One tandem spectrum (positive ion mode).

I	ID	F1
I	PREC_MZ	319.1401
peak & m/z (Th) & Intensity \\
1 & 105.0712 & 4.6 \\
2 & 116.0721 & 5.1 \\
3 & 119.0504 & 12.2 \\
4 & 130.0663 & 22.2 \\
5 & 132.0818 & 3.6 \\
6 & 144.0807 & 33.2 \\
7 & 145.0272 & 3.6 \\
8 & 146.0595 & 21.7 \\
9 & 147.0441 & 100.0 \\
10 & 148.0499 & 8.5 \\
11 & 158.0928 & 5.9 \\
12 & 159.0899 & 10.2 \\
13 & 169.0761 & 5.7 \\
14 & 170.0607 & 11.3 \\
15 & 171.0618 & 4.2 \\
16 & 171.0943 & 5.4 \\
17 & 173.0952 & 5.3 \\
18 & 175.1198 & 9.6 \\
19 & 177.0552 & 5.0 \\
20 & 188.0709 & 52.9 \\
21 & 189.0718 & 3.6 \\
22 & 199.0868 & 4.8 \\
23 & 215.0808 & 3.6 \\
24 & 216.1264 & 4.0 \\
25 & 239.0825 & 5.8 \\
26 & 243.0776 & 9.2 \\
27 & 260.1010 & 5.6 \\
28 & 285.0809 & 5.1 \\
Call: Tentative composition C15H19N4O4+. RT 88 s.
Ranked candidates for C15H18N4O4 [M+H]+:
- 0.20 Asn-Trp, NC(=O)CC(N)C(=O)NC(Cc1c[nH]c2ccccc12)C(=O)O
- 0.80 other
Peaks:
- 243.0776 C13H11N2O3+ (loss of C2H8N2O)
- 239.0825 C14H11N2O2+ (loss of CH8N2O2)
- 199.0868 C12H11N2O+
- 188.0709 C11H10NO2+
- 177.0552 C10H9O3+
- 170.0607 C11H8NO+
- 169.0761 C11H9N2+
- 158.0928 C6H12N3O2+
- 147.0441 C9H7O2+
- 146.0595 C7H6N4+•
- 144.0807 C10H10N+
- 130.0663 C9H8N+
- 119.0504 C8H7O+
- 105.0712 C8H9+

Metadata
Source given for the study: food metagenome
Instrument: maXis
Study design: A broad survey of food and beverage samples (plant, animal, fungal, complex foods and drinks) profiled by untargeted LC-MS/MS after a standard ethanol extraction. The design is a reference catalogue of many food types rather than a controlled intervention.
This injection: method: C18 reverse phase UHPLC, ESI positive, Bruker maXis impact HD; food category: food_source_plant; setting: solid material, frozen; extract: ethanol-water (19:1); material: Miso_fermented_soybean_paste
Data set: GFOP - Food - Beverage - Data set 1
